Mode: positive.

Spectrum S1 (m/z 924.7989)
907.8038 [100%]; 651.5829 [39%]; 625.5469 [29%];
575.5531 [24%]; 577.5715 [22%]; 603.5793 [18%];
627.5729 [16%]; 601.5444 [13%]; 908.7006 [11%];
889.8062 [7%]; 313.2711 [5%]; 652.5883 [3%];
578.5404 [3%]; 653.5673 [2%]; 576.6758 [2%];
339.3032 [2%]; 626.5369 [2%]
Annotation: Best ion formula, uncertain: C59H106NO6+. Elutes at 27.3 min.

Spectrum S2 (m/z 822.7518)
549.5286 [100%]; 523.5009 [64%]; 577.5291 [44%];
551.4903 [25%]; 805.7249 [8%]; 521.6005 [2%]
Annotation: Best ion formula, uncertain: C51H100NO6+. Elutes at 27.5 min.

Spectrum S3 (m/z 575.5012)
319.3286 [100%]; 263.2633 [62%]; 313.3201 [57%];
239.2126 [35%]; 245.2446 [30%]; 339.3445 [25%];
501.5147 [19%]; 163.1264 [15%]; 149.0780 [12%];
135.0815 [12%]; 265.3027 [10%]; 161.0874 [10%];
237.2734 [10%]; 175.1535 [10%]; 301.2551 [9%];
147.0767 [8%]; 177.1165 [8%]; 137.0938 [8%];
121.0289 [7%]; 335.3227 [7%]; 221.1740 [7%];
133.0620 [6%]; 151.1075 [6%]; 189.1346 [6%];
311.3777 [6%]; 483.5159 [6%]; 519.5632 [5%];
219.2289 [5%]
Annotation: Ion formula C37H67O4+; adduct and structure open. A better scan would help confirm this. Some main peaks are unassigned, so the spectrum may be mixed. Elutes at 27.6 min.

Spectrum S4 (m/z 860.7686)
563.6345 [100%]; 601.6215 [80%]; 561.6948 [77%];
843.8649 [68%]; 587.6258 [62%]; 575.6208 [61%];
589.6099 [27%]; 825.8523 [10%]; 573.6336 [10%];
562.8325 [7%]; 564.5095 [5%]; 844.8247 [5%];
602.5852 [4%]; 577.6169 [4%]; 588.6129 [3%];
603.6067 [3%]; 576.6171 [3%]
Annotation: Best ion formula, uncertain: C54H102NO6+. Elutes at 27.3 min.

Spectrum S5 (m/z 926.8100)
629.5504 [100%] <C41H73O4+>; 627.5340 [86%] <C41H71O4+>; 601.5191 [61%] <C39H69O4+>;
95.0853 [55%] <C7H11+>; 109.1011 [38%] <C8H13+>; 121.1011 [34%] <C9H13+>;
135.1170 [29%] <C10H15+>; 599.5034 [25%] <C39H67O4+>; 603.5345 [25%] <C39H71O4+>;
265.2525 [24%] <C18H33O+>; 123.1169 [24%] <C9H15+>; 263.2372 [19%] <C18H31O+>;
630.5546 [18%]; 628.5383 [18%]; 578.5223 [18%];
93.0696 [18%] <C7H9+>; 97.1010 [16%] <C7H13+>; 149.1325 [16%] <C11H17+>;
107.0855 [16%] <C8H11+>; 579.5265 [14%]; 133.1013 [13%] <C10H13+>;
137.1325 [13%] <C10H17+>; 339.2894 [13%] <C21H39O3+>; 163.1481 [12%] <C12H19+>;
291.2682 [12%] <C20H35O+>; 604.5377 [11%]; 119.0855 [11%] <C9H11+>;
602.5235 [10%]
Annotation: Best ion formula, uncertain: C59H108NO6+. Elutes at 27.6 min.

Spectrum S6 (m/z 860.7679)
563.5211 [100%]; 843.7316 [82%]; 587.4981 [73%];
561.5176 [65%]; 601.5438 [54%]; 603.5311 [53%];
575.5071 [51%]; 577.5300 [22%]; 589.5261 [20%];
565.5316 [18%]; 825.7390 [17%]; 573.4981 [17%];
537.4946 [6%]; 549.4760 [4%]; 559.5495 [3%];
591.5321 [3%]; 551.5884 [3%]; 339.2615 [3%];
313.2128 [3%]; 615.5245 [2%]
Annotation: Ion formula C54H102NO6+; adduct and structure open. Elutes at 27.4 min.

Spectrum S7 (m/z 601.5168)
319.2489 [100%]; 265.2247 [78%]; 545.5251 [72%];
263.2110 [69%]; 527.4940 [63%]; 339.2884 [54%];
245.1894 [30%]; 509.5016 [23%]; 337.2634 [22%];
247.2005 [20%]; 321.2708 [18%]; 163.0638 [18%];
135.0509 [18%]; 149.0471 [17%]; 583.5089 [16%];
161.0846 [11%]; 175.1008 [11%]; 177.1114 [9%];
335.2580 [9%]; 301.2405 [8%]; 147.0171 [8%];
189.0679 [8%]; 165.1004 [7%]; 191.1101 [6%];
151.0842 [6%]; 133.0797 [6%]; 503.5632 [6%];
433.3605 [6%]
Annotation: Best ion formula, uncertain: C39H69O4+. A better scan would help confirm this. Some main peaks are unassigned, so the spectrum may be mixed. Elutes at 27.5 min.

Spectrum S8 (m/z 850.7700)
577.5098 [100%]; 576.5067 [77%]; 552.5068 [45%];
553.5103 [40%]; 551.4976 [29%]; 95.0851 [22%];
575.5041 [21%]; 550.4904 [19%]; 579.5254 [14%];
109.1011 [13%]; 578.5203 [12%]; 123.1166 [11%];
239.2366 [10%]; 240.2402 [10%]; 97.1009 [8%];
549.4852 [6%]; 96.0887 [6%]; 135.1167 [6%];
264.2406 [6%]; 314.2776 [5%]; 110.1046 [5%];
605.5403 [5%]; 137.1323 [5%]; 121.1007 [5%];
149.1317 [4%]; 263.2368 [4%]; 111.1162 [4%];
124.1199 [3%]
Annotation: Small ions: 135.1167 C10H15+, 123.1166 C9H15+, 109.1011 C8H13+, 97.1009 C7H13+, 95.0851 C7H11+. No confident formula. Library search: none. Elutes at 27.6 min.

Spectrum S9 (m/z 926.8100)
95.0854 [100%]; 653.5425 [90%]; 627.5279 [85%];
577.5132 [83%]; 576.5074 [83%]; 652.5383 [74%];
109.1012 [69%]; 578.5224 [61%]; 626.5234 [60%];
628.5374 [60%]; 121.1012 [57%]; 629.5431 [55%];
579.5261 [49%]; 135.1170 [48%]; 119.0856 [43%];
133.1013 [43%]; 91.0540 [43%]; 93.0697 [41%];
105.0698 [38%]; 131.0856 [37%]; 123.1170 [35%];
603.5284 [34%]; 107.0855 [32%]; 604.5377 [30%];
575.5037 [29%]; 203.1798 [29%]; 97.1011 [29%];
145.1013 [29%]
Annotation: Small ions: 145.1013 C11H13+, 135.1170 C10H15+, 133.1013 C10H13+, 131.0856 C10H11+, 123.1170 C9H15+, 121.1012 C9H13+, 119.0856 C9H11+, 109.1012 C8H13+, 107.0855 C8H11+, 105.0698 C8H9+, 97.1011 C7H13+, 95.0854 C7H11+, 93.0697 C7H9+, 91.0540 C7H7+. No confident formula. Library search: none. Elutes at 27.3 min.

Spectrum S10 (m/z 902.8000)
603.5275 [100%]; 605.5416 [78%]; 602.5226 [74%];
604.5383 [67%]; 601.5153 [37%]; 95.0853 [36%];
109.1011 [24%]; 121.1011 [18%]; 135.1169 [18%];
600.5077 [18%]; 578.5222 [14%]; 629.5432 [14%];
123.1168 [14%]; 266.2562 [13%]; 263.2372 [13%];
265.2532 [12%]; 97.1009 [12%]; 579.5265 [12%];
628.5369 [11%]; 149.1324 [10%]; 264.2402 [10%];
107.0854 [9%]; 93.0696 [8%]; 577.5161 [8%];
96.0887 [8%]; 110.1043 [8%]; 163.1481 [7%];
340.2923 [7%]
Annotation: Small ions: 163.1481 C12H19+, 149.1324 C11H17+, 135.1169 C10H15+, 123.1168 C9H15+, 121.1011 C9H13+, 109.1011 C8H13+, 107.0854 C8H11+, 97.1009 C7H13+, 95.0853 C7H11+, 93.0696 C7H9+. No confident formula. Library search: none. Elutes at 27.7 min.

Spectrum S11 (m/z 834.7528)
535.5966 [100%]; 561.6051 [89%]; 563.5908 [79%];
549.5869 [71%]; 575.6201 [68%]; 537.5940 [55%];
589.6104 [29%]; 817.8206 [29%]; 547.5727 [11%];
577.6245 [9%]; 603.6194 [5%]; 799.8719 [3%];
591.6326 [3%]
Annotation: Ion formula C52H100NO6+; adduct and structure open. A better scan would help confirm this. Elutes at 27.2 min.

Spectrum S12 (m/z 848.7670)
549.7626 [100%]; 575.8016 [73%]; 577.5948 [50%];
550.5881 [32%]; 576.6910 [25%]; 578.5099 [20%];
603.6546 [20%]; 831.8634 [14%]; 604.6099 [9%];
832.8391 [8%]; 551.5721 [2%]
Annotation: Best ion formula, uncertain: C53H102NO6+. Some main peaks are unassigned, so the spectrum may be mixed. Elutes at 27.4 min.

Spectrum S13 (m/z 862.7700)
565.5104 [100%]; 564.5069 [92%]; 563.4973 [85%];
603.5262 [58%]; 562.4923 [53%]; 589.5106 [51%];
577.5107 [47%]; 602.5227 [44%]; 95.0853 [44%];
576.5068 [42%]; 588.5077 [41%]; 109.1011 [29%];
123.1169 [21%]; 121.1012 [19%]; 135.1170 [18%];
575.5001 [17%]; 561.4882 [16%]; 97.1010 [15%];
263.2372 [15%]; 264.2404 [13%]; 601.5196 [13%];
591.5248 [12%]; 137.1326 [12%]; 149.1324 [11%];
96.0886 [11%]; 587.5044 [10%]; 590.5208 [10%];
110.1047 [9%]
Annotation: Small ions: 149.1324 C11H17+, 137.1326 C10H17+, 135.1170 C10H15+, 123.1169 C9H15+, 121.1012 C9H13+, 109.1011 C8H13+, 97.1010 C7H13+, 95.0853 C7H11+. No confident formula. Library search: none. Elutes at 27.3 min.

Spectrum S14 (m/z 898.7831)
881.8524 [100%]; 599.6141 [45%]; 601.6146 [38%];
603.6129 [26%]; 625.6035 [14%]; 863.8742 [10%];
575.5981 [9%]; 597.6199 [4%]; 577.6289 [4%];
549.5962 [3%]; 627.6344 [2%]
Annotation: Best ion formula, uncertain: C57H104NO6+. A better scan would help confirm this. Elutes at 27.3 min.

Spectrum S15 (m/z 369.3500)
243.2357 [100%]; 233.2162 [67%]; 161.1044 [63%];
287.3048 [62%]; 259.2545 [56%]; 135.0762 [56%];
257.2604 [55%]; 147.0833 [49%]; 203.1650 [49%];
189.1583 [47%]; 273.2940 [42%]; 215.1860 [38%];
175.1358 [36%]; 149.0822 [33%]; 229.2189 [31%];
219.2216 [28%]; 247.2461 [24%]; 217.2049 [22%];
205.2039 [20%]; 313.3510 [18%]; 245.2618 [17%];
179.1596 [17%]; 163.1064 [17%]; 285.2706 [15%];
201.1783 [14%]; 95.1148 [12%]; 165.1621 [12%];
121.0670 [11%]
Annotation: Best ion formula, uncertain: C27H45+. A better scan would help confirm this. Some main peaks are unassigned, so the spectrum may be mixed. Elutes at 27.7 min.

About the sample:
MS platform: LTQ Velos ETD
Run type: pooled QC
Method: LC-MS/MS lipidomics, positive mode
Title: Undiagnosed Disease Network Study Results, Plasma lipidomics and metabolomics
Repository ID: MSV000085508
